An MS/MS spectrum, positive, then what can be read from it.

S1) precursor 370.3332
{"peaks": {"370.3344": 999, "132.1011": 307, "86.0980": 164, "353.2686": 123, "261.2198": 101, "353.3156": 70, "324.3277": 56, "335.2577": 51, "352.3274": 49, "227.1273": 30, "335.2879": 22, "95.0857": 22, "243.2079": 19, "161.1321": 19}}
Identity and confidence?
Precursor loses CH2O2 to 324.3277. Peaks explained: 324.3277 C21H42NO+, 161.1321 C12H17+, 132.1011 C6H14NO2+, 95.0857 C7H11+. Composition C22H44NO3+; not identified further. Retention 110 s.

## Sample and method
Sample origin: Aedes albopictus
Method: QTOF positive mode
Treatment: long day photoperiod (16h light:8h dark), non-diapause
Time: 11 days post-oviposition
Material: eggs
Study: Metabolomics Workbench ST000722 - GNPS - Metabolomics of Diapause in Aedes albopictus
Keywords: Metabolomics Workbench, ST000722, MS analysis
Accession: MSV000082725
